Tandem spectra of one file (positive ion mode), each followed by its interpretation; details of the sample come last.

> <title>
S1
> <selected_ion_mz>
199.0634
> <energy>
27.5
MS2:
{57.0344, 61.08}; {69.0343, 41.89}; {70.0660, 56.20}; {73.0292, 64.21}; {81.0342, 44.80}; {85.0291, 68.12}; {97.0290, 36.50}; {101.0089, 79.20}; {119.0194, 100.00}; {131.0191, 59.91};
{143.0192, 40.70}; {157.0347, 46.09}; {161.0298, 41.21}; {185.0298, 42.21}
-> Small ions: 81.0342 C5H5O+.

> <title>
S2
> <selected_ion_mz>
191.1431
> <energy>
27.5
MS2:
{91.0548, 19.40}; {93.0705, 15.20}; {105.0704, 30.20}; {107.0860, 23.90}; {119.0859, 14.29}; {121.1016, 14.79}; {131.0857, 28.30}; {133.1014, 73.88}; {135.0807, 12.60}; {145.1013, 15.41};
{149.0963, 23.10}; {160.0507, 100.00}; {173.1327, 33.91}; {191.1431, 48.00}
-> Neutral losses: H2O to 173.1327, C3H6 to 149.0963, C2H6O to 145.1013, C4H8 to 135.0807. Ion formula C13H19O+; adduct and structure open.
Chance of each structure for C13H18O [M+H]+: 4-(6,6-dimethyl-2-bicyclo[3.1.1]hept-2-enyl)but-3-en-2-one, CC(=O)C=CC1=CCC2CC1C2(C)C 8%; 4-[(E)-but-2-enylidene]-3,5,5-trimethylcyclohex-2-en-1-one, CC=CC=C1C(C)=CC(=O)CC1(C)C 4%; something else 88%

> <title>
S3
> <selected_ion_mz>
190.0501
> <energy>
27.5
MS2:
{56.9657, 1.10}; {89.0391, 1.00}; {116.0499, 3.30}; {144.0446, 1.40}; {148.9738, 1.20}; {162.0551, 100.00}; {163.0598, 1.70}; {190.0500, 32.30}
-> Neutral losses: CO to 162.0551. [M+H]+ of C10H7NO3; best candidate, uncertain: Kynurenic acid, O=C(O)c1cc(=O)c2ccccc2[nH]1. Likely class: Quinolines and derivatives.
Chance of each structure for C10H7NO3 [M+H]+: Kynurenic acid, O=C(O)c1cc(=O)c2ccccc2[nH]1 55%; 8-hydroxy-2-quinolinecarboxylic acid, O=C(O)c1ccc2cccc(O)c2n1 5%; something else 40%

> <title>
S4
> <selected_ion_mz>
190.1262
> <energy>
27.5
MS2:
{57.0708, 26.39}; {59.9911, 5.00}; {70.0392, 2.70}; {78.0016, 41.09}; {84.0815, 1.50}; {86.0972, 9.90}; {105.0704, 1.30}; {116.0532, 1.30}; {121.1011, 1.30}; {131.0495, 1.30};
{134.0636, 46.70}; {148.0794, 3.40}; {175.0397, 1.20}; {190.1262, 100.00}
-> Neutral losses: C4H8 to 134.0636. C9H20NOS+; most likely C9H19NOS as [M+H]+. No structure assigned.

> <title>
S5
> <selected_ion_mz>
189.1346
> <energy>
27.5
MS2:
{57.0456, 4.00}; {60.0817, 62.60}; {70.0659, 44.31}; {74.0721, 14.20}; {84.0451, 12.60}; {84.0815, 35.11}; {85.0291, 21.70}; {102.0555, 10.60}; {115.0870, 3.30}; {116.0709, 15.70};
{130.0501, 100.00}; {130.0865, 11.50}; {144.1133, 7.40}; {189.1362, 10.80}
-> C7H17N4O2+; most likely C7H16N4O2 as [M+H]+. No structure assigned.

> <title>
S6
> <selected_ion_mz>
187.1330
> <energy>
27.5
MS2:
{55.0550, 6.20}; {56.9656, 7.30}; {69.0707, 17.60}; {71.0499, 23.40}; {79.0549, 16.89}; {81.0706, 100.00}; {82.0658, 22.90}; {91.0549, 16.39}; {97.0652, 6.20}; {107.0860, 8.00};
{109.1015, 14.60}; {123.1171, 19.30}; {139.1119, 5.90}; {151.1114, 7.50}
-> Neutral losses: CH2O2 + H2O to 123.1171. C10H19O3+; most likely C10H18O3 as [M+H]+. No structure assigned.

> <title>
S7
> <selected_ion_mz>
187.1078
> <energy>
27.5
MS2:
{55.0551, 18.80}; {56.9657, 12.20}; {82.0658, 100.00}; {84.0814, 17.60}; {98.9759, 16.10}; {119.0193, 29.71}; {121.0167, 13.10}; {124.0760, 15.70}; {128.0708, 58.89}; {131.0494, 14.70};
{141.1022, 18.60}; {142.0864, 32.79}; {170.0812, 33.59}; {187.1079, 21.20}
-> Neutral losses: NH3 to 170.0812, CH3NO to 142.0864, CH2O2 to 141.1022. C8H15N2O3+; most likely C8H14N2O3 as [M+H]+. No structure assigned. Likely class: Carboxylic acids and derivatives.

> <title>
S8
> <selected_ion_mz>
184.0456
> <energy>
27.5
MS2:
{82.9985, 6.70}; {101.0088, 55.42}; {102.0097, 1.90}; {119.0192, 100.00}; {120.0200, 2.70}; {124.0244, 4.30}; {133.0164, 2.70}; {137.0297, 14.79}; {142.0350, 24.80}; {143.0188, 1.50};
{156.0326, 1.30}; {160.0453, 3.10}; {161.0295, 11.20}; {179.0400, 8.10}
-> Likely magnesium adduct ion: MgC6H10NO4+.

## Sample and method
Organism listed for the study: Saraca dives
Mass spectrometer: Q Exactive
Project: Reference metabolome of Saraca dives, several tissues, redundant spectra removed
